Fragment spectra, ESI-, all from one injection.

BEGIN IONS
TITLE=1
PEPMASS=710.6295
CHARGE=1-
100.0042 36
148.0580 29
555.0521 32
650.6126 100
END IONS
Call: Best ion formula, uncertain: C43H84NO6-. Retention time: 16.6 min. Collision energy 30.

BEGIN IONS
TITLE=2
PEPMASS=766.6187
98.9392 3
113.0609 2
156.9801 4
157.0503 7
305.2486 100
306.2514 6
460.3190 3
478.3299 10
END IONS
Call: A weak lead: HexCer 39:2;O2, C45H85NO8, [M-H]-. (p = 0.62) The spectrum may be mixed. Retention time: 16.6 min. Collision energy 30.
Annotated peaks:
  157.0503 C7H9O4-
  305.2486 C20H33O2-

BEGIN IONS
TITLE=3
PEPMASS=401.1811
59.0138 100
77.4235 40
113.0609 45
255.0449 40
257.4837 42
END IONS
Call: Composition C19H29O9-; not identified further. (p = 0.93). Retention time: 16.6 min. Collision energy 30.
Annotated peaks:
  59.0138 C2H3O2-
  113.0609 C6H9O2-

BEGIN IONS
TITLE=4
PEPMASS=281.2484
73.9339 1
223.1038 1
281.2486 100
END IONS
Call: Best ion formula, uncertain: C18H33O2-. This scan alone may not settle the call. Retention time: 16.6 min. Collision energy 30.

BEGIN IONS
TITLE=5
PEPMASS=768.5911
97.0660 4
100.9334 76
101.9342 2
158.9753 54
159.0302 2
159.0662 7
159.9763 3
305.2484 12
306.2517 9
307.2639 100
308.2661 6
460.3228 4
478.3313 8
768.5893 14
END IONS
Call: Ion C44H83NO7P-, likely [M-H]- of C44H84NO7P; structure open. Some main peaks are unassigned, so the spectrum may be mixed. The spectrum may be mixed. Retention time: 16.6 min. Collision energy 30.

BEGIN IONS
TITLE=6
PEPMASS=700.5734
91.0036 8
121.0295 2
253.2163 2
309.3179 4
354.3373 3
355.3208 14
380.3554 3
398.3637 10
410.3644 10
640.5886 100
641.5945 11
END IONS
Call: Best ion formula, uncertain: C40H78NO8-. (p = 0.51) The spectrum may be mixed. Retention time: 16.6 min. Collision energy 30.
Annotated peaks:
  91.0036 C2H3O4-
  355.3208 C22H43O3-
  398.3637 C24H48NO3-
  410.3644 C25H48NO3-

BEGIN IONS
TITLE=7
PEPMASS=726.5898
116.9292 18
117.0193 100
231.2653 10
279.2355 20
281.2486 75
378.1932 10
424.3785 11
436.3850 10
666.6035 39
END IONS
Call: Candidate ion formulas, none certain: C42H80NO8- 0.13. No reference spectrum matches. Retention time: 16.6 min. Collision energy 30.

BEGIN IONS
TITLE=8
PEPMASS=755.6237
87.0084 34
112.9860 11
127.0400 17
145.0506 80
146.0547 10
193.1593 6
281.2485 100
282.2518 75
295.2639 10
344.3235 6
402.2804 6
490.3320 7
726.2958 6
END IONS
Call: Formula: undetermined. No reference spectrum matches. Retention time: 16.6 min. Collision energy 30.

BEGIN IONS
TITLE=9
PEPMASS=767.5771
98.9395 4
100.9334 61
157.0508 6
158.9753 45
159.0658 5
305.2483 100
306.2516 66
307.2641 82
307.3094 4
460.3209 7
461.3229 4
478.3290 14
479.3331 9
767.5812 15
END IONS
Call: A weak lead: PC O-36:4, C44H82NO7P, [M-H]-. What was isolated is the M+1 isotope of that ion. (p = 0.65). Retention time: 16.6 min. Collision energy 30.

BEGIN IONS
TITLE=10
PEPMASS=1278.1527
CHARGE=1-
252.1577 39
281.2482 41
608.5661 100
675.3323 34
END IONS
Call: Best ion formula, uncertain: C78H153N2O10-. Another ion of the same compound would help confirm this. Some main peaks are unassigned, so the spectrum may be mixed. Retention time: 16.6 min. Collision energy 30.

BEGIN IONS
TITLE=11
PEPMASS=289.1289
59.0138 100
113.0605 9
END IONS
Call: Best ion formula, uncertain: C13H21O7-. (p = 0.74) The spectrum may be mixed. Retention time: 16.6 min. Collision energy 30.
Annotated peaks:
  59.0138 C2H3O2-
  113.0605 C6H9O2-

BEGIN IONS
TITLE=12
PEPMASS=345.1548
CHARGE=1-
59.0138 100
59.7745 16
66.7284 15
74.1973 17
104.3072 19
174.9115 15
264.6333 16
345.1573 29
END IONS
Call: Composition C16H25O8-; not identified further. This scan alone may not settle the call. (p = 0.95). Retention time: 16.6 min. Collision energy 30.
Annotated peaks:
  59.0138 C2H3O2-
  345.1573 precursor

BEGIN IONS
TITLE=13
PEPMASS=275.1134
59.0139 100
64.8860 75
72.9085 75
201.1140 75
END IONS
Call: Best ion formula, uncertain: C12H19O7-. (p = 0.54). Retention time: 16.6 min. Collision energy 30.
Annotated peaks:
  59.0139 C2H3O2-
  201.1140 C10H17O4- (loss of C2H2O3)

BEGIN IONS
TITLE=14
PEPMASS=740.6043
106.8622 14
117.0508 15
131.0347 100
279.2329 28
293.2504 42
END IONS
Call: Best ion formula, uncertain: C43H82NO8-. Another ion of the same compound would help confirm this. (p = 0.77). Retention time: 16.6 min. Collision energy 30.
Annotated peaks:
  131.0347 C5H7O4-
  279.2329 C18H31O2-

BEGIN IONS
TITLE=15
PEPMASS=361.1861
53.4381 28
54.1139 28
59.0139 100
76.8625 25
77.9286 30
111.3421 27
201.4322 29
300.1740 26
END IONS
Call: Best ion formula, uncertain: C17H29O8-. Some main peaks are unassigned, so the spectrum may be mixed. The spectrum may be mixed. Retention time: 16.6 min. Collision energy 30.

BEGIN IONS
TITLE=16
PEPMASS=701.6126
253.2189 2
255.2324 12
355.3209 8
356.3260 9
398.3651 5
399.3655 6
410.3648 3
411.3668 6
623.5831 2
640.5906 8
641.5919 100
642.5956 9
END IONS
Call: Composition C41H82NO7-; not identified further. What was isolated is the M+1 isotope of that ion. Retention time: 16.6 min. Collision energy 30.

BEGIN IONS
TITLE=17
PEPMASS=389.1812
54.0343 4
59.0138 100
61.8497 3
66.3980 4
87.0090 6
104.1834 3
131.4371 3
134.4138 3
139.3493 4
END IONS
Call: Best ion formula, uncertain: C18H29O9-. (p = 0.88) The spectrum may be mixed. Retention time: 16.6 min. Collision energy 30.
Annotated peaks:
  59.0138 C2H3O2-
  87.0090 C3H3O3-

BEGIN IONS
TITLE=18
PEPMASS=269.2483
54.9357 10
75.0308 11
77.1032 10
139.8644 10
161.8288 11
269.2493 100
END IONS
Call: Best ion formula, uncertain: C17H33O2-. This scan alone may not settle the call. The spectrum may be mixed. Retention time: 16.6 min. Collision energy 30.

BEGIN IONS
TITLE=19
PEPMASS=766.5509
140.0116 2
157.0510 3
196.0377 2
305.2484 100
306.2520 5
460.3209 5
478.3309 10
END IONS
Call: Best ion formula, uncertain: C41H82ClNO7P-. Another ion of the same compound would help confirm this. (p = 0.56). Retention time: 16.6 min. Collision energy 30.
Annotated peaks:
  305.2484 C20H33O2-

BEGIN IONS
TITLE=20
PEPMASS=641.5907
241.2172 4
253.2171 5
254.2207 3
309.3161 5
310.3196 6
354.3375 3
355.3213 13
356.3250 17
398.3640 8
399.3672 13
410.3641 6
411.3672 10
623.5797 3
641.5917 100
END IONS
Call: Composition C39H78NO5-; not identified further. What was isolated is the M+1 isotope of that ion. Retention time: 16.7 min. Collision energy 30.

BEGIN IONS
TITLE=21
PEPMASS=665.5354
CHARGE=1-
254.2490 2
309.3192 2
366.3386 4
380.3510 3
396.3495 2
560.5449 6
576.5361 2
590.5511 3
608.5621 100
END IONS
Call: Reads as inorganic or metal-containing ion. (p = 0.80). Retention time: 16.7 min. Collision energy 30.

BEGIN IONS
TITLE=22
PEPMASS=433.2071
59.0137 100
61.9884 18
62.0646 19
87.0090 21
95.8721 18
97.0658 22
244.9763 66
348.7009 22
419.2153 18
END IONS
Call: Best ion formula, uncertain: C20H33O10-. This scan alone may not settle the call. Some main peaks are unassigned, so the spectrum may be mixed. The spectrum may be mixed. Retention time: 16.7 min. Collision energy 30.

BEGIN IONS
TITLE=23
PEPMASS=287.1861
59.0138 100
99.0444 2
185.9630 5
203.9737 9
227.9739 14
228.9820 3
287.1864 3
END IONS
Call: Best ion formula, uncertain: C15H27O5-. Another ion of the same compound would help confirm this. (p = 0.61) The spectrum may be mixed. Retention time: 16.7 min. Collision energy 30.
Annotated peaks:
  59.0138 C2H3O2-
  287.1864 precursor

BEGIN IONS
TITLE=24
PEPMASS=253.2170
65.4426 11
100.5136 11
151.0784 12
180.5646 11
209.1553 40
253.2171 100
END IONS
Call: Ion C16H29O2-, likely [M-H]- of C16H30O2; structure open. Retention time: 16.7 min. Collision energy 30.

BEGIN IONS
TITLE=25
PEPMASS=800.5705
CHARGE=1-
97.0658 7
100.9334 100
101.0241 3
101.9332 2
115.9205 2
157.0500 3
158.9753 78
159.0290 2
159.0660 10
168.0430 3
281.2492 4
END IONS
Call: Formula: undetermined. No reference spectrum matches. Retention time: 16.7 min. Collision energy 30.

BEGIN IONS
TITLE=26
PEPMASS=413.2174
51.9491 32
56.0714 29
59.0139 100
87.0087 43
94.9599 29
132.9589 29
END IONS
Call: Best ion formula, uncertain: C21H33O8-. (p = 0.70) The spectrum may be mixed. Retention time: 16.7 min. Collision energy 30.
Annotated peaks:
  59.0139 C2H3O2-
  87.0087 C3H3O3-

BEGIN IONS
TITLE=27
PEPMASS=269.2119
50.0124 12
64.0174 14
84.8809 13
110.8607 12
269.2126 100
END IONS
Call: Composition C16H29O3-; not identified further. This scan alone may not settle the call. The spectrum may be mixed. Retention time: 16.7 min. Collision energy 30.

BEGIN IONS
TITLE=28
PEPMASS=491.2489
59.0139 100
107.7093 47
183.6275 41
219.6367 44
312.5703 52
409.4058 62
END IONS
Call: Best ion formula, uncertain: C23H39O11-. Another ion of the same compound would help confirm this. Some main peaks are unassigned, so the spectrum may be mixed. Retention time: 16.7 min. Collision energy 30.

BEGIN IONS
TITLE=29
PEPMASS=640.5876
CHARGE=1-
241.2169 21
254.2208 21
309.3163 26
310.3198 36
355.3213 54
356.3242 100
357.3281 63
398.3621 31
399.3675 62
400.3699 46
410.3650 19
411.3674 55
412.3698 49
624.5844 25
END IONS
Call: Composition C39H78NO5-; not identified further. Some main peaks are unassigned, so the spectrum may be mixed. Retention time: 16.7 min. Collision energy 30.

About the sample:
Species: Caenorhabditis elegans
MS platform: Thermo Orbitrap ID-X Tribrid
Time: day 1 adult
Medium: NGM plates with OP50, 51 mM NaCl
Genotype: wild type
Material: whole worms (day 1 adults)
Method: negative mode lipidomics, C18
Sample: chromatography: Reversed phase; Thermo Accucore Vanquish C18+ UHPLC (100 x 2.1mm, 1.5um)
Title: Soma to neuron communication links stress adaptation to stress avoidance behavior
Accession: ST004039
